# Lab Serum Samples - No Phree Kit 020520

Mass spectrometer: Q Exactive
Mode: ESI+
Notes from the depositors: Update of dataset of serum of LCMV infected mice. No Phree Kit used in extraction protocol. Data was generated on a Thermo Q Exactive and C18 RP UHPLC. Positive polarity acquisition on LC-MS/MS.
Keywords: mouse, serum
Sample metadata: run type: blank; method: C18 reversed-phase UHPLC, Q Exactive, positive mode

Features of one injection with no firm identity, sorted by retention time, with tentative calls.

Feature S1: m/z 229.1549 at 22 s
VERY STRONG, > 50 %	229.1548 [precursor]
MEDIUM, 4–15 %	56.9655 60.0817 [C3H10N+] 70.0659 [C4H8N+] 75.0232 84.9603 104.8798 142.0865 [C7H12NO2+ (C4H9NO lost)]
What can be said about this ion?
Ion formula probably C11H21N2O3+. The call may need more than this one scan. Confidence 0.80.

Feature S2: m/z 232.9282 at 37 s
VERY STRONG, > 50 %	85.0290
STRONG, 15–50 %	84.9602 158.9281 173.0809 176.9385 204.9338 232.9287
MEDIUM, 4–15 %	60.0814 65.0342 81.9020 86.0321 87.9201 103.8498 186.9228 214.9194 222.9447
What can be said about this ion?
Reads as inorganic or metal-containing ion. Confidence 0.80.

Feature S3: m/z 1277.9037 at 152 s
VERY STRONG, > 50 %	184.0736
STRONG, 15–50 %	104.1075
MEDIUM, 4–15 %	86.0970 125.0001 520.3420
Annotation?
Fragments with one fitting formula: 104.1075 C5H14NO+, 86.0970 C5H12N+. Commonly read as 104.1075 (choline), though other structures fit. No confident formula. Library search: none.

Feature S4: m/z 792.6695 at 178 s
VERY STRONG, > 50 %	264.2687 [C18H34N+]
MEDIUM, 4–15 %	67.0550 [C5H7+] 123.9660 135.9567 184.0740 [C9H12O4+•] 204.0278 230.2772 252.2692 [C17H34N+] 265.2730 282.2794 [C18H36NO+] 446.8994 595.1326 595.5906 612.6013
Annotation?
A weak lead: HexCer 42:2;O2, C48H91NO8, [M+H-H2O]+. Confidence 0.67.

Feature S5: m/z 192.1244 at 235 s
VERY STRONG, > 50 %	192.1242 [precursor]
STRONG, 15–50 %	109.0763 [C6H9N2+ (C3H5N3 lost)] 110.0717 [C5H8N3+ (C4H6N2 lost)] 134.0717 [C7H8N3+ (C2H6N2 lost)] 149.0822 [C7H9N4+ (C2H5N lost)] 150.1033 [C8H12N3+ (CH2N2 lost)] 151.0980 [C7H11N4+ (C2H3N lost)] 175.0976
MEDIUM, 4–15 %	64.0639 68.0501 [C4H6N+] 84.0564 [C3H6N3+] 95.0607 [C5H7N2+ (C4H7N3 lost)] 103.8540 111.0794 112.0876 [C5H10N3+ (C4H4N2 lost)] 150.0898 [C7H10N4+•] 152.1055 [C7H12N4+•]
Identity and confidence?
Ion formula C9H14N5+; adduct and structure open. Confidence 1.00.

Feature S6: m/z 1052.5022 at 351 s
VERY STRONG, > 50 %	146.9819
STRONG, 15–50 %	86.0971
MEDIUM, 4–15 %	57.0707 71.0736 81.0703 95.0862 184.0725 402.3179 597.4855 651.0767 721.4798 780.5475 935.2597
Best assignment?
Fragments with one fitting formula: 95.0862 C7H11+, 86.0971 C5H12N+, 81.0703 C6H9+, 57.0707 C4H9+. No confident formula. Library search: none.

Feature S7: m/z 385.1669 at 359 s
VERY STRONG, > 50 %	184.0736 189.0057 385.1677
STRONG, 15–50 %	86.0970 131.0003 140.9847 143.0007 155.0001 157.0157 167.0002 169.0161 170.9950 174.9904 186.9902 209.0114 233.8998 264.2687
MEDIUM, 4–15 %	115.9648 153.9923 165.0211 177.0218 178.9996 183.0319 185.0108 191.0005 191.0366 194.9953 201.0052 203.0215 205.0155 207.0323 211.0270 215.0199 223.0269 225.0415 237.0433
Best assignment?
Fragments with one fitting formula: 86.0970 C5H12N+. No confident formula. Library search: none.

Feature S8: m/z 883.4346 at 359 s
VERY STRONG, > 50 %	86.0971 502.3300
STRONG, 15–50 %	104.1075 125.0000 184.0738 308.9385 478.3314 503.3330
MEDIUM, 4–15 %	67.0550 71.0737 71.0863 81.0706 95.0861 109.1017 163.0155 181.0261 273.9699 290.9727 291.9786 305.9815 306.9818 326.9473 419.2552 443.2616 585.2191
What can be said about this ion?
Fragments with one fitting formula: 109.1017 C8H13+, 104.1075 C5H14NO+, 95.0861 C7H11+, 86.0971 C5H12N+, 81.0706 C6H9+, 67.0550 C5H7+. Commonly read as 104.1075 (choline), though other structures fit. No confident formula. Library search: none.

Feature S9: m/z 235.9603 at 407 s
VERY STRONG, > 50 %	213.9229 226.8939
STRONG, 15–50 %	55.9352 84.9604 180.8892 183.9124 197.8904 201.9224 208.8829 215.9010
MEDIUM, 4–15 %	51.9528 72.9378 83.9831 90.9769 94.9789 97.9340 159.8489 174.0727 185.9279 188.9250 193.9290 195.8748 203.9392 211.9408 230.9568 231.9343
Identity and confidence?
Reads as inorganic or metal-containing ion. Confidence 0.80.

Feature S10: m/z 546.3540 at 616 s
VERY STRONG, > 50 %	104.1074 [C5H14NO+]
STRONG, 15–50 %	86.0971 [C5H12N+] 146.9821 [C2H5NaO4P+] 487.2802 [C23H45NaO7P+ (C3H9N lost)]
MEDIUM, 4–15 %	106.9395 341.3057 [C21H41O3+] 488.2830 546.3501 [precursor]
What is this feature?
Ion C26H54NNaO7P+, likely [M+Na]+ of C26H54NO7P; structure open. Confidence 0.96.

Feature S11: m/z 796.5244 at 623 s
VERY STRONG, > 50 %	184.0736
STRONG, 15–50 %	86.0971 [C5H12N+]
MEDIUM, 4–15 %	125.0002 162.9559
Annotation?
Ion formula probably C45H76NNaO7P+. This ion alone may not settle the call. Confidence 0.64.

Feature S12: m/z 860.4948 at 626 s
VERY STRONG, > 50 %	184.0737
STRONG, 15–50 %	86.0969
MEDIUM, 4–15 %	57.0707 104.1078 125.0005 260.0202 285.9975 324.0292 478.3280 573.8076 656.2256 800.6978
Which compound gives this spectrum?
Fragments with one fitting formula: 104.1078 C5H14NO+, 86.0969 C5H12N+. No confident formula. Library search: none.

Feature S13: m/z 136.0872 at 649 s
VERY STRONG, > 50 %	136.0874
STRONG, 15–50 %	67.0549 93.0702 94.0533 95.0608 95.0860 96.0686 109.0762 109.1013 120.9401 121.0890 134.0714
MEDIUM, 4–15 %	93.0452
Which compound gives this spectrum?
Ion formula probably C7H10N3+.

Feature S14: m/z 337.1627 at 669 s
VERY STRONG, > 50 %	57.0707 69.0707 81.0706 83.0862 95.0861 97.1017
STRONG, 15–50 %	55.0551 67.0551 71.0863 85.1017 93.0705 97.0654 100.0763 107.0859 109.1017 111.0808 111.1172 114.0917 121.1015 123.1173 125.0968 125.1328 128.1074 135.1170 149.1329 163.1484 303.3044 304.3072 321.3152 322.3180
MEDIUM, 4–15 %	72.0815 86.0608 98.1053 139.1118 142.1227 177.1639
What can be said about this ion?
Fragments with one fitting formula: 163.1484 C12H19+, 149.1329 C11H17+, 135.1170 C10H15+, 125.1328 C9H17+, 125.0968 C8H13O+, 123.1173 C9H15+, 121.1015 C9H13+, 111.1172 C8H15+, 109.1017 C8H13+, 107.0859 C8H11+, 100.0763 C5H10NO+, 97.1017 C7H13+, 97.0654 C6H9O+, 95.0861 C7H11+, 93.0705 C7H9+, 86.0608 C4H8NO+, 85.1017 C6H13+, 83.0862 C6H11+, 81.0706 C6H9+, 72.0815 C4H10N+, 71.0863 C5H11+, 69.0707 C5H9+, 67.0551 C5H7+, 57.0707 C4H9+, 55.0551 C4H7+. No confident formula. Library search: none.

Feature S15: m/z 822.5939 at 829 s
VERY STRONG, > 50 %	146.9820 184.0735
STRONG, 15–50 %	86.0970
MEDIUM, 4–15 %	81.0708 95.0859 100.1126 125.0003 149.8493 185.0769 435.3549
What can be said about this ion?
Ion formula probably C47H83NO8P+. The selected precursor is its M+2 isotope peak. Confidence 0.52.

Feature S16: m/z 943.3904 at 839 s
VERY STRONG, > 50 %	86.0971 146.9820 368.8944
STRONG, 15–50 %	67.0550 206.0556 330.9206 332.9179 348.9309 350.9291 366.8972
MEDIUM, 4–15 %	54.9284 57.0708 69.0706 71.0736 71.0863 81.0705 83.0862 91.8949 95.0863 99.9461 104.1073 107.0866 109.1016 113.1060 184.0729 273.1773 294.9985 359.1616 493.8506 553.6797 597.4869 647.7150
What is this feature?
Fragments with one fitting formula: 109.1016 C8H13+, 107.0866 C8H11+, 104.1073 C5H14NO+, 95.0863 C7H11+, 86.0971 C5H12N+, 83.0862 C6H11+, 81.0705 C6H9+, 71.0863 C5H11+, 67.0550 C5H7+, 57.0708 C4H9+. No confident formula. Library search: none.

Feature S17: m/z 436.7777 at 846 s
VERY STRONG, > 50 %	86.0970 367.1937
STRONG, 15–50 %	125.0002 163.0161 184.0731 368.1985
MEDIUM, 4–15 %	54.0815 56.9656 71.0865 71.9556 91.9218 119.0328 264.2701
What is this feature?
Fragments with one fitting formula: 86.0970 C5H12N+, 71.0865 C5H11+. No confident formula. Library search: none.
